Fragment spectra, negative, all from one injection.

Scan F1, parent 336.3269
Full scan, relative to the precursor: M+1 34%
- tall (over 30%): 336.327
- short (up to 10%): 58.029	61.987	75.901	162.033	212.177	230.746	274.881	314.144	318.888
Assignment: Ion formula probably C22H42NO-. A better scan would help confirm this. RT 5.2 min. Collision energy 35.

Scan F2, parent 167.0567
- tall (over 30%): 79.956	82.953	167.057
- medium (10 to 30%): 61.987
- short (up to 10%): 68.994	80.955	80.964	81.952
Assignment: Likely inorganic or metal-containing ion. (p = 0.80) The spectrum may be mixed. RT 5.2 min. Collision energy 35.

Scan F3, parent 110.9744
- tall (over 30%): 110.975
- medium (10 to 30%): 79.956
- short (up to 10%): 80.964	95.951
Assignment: Likely inorganic or metal-containing ion. (p = 0.80). RT 4.4 min. Collision energy 35.

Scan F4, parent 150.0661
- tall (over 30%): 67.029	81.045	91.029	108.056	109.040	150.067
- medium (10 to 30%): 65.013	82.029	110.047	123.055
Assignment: Precursor loses HCN to 123.055, C2H2O to 108.056. RT 4.9 min. Collision energy 35.

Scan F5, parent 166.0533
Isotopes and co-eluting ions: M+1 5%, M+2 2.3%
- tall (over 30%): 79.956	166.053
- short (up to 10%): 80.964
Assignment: Likely inorganic or metal-containing ion. A better scan would help confirm this. (p = 0.78). RT 5.1 min. Collision energy 35.

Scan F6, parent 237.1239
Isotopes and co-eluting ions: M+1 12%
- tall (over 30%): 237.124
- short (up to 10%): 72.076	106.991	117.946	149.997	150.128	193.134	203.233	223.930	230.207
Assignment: The ion is C12H17N2O3-. A better scan would help confirm this. RT 4.6 min. Collision energy 35.

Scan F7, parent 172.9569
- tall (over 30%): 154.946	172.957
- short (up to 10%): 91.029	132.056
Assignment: Precursor loses H2O to 154.946. Formula candidates: C7H3Cl2O- 0.23. RT 4.7 min. Collision energy 35.

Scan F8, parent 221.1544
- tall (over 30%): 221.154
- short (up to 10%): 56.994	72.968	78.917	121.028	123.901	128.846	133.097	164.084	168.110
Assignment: Ion formula probably C14H21O2-. RT 4.8 min. Collision energy 35.

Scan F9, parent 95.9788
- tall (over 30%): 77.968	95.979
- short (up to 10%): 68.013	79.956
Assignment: Likely inorganic or metal-containing ion. (p = 0.80) The spectrum may be mixed. RT 4.9 min. Collision energy 35.

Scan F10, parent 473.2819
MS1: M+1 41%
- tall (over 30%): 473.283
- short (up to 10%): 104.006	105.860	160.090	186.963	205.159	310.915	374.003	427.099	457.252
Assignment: Ion formula probably C28H42O4P-. A better scan would help confirm this. (p = 0.77). RT 4.6 min. Collision energy 35.
Ranked candidates for C28H43O4P [M-H]-: CC(C)(C)CC(C)(C)c1ccc(OP(=O)(O)Oc2ccc(C(C)(C)CC(C)(C)C)cc2)cc1: 25%; bis(4-octylphenyl) hydrogen phosphate, CCCCCCCCc1ccc(OP(=O)(O)Oc2ccc(CCCCCCCC)cc2)cc1: 5%; bis(2,3-dibutylphenyl) hydrogen phosphate, CCCCc1cccc(OP(=O)(O)Oc2cccc(CCCC)c2CCCC)c1CCCC: 5%; something else: 65%
Annotated peaks: m/z 205.159 C14H21O-; m/z 457.252 C27H38O4P- loss of CH4; m/z 473.283 C28H42O4P- precursor

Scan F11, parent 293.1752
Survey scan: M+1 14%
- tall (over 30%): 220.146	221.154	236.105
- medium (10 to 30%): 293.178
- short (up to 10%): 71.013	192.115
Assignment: The ion is C17H25O4-. A better scan would help confirm this. RT 4.9 min. Collision energy 35.

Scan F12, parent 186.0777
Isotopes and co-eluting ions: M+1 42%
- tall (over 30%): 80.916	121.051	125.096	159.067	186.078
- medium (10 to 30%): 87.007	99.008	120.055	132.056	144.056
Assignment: Precursor loses HCN to 159.067. By mass alone: 159.067 C7H11O4-. RT 4.4 min. Collision energy 35.

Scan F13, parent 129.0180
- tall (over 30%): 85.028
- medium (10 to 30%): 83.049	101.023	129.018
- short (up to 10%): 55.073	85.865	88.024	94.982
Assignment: Precursor loses CO to 101.023, CO2 to 85.028. RT 5.5 min. Collision energy 35.

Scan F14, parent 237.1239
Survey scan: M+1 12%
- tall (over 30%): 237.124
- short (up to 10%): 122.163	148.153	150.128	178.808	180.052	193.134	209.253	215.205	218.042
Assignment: The ion is C12H17N2O3-. A better scan would help confirm this. RT 5.6 min. Collision energy 35.

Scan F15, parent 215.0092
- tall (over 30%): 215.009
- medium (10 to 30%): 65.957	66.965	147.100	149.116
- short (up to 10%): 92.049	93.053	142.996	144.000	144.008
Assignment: Ion formula probably C10H3N2O4-. This spectrum alone may not be enough to confirm it. The spectrum may be mixed. RT 5.5 min. Collision energy 35.

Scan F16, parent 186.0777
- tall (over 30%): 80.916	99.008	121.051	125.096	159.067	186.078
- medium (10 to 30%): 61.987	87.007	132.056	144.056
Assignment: Ion formula probably C9H8N5-. This spectrum alone may not be enough to confirm it. RT 5.0 min. Collision energy 35.

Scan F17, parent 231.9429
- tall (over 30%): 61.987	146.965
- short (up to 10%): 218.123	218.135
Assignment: Likely inorganic or metal-containing ion. (p = 0.65). RT 5.5 min. Collision energy 35.

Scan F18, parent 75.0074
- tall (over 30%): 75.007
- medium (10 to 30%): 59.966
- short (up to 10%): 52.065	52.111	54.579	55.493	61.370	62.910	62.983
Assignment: Likely inorganic or metal-containing ion. (p = 0.65). RT 4.4 min. Collision energy 35.

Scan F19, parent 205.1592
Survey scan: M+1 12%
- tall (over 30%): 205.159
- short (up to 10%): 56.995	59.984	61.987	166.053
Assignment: Ion formula probably C14H21O-. RT 4.8 min. Collision energy 35.

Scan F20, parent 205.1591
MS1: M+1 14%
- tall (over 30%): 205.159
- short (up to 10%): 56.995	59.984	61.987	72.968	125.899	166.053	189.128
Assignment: Ion formula probably C14H21O-. Possibly formed in the source. RT 4.5 min. Collision energy 35.

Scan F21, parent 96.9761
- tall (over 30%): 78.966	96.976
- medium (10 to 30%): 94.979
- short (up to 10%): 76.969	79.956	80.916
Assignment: Likely inorganic or metal-containing ion. (p = 0.80) The spectrum may be mixed. RT 5.0 min. Collision energy 35.

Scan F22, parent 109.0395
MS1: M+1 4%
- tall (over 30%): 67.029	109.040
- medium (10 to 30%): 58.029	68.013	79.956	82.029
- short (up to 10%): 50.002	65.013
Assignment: Precursor loses HCN to 82.029, C2H2O to 67.029. RT 5.0 min. Collision energy 35.

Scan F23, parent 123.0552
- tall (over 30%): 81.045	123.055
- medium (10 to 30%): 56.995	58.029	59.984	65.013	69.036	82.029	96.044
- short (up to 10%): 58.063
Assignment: Precursor loses HCN to 96.044, C2H2O to 81.045. RT 5.0 min. Collision energy 35.

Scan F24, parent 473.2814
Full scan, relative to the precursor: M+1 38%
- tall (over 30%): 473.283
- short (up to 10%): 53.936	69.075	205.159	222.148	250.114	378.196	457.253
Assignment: Ion formula probably C28H42O4P-. A better scan would help confirm this. RT 5.1 min. Collision energy 35.

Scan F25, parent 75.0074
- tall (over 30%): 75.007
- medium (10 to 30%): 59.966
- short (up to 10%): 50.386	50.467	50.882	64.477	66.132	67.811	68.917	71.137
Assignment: Likely inorganic or metal-containing ion. A better scan would help confirm this. (p = 0.78). RT 4.6 min. Collision energy 35.

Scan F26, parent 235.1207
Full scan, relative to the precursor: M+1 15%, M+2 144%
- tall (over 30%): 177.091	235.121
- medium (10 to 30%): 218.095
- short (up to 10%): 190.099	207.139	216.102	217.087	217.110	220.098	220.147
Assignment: Precursor loses NH3 to 218.095, H2O to 217.110. Formula candidates: C11H15N4O2- 0.78. Top candidate: [M-H]- of C11H16N4O2. If C11H15N4O2-: peaks explained: 218.095 C11H12N3O2-, 217.110 C11H13N4O-, 190.099 C10H12N3O-. RT 4.8 min. Collision energy 35.

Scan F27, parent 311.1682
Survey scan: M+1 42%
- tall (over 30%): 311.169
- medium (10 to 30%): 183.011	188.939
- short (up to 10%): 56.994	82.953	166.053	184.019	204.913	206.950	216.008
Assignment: Ion C17H27O3S-, likely [M-H]- of C17H28O3S; structure open. RT 4.8 min. Collision energy 35.

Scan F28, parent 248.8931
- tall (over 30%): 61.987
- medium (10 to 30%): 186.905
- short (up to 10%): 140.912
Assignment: Likely inorganic or metal-containing ion. (p = 0.80). RT 5.5 min. Collision energy 35.

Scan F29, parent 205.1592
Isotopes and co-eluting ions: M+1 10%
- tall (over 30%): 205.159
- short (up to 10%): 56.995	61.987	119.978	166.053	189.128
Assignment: Ion formula probably C14H21O-. RT 5.6 min. Collision energy 35.

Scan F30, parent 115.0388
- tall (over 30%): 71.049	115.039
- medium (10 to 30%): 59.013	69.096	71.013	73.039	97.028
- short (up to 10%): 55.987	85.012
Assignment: Precursor loses CO2 to 71.049. The spectrum may be mixed. RT 4.9 min. Collision energy 35.

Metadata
Mass spectrometer: Q Exactive
Study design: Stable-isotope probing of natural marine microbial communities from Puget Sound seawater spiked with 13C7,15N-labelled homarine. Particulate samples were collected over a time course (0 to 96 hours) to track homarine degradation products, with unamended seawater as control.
This injection: method: HILIC negative mode DDA; latitude and longitude as deposited: 48.15 N, 123.01 W; material: marine particulate matter on filter; time: 6 hours; treatment: 13C7,15N-labelled homarine; dose: 90 nM; setting: Puget Sound seawater, 8 m depth, summer
Study: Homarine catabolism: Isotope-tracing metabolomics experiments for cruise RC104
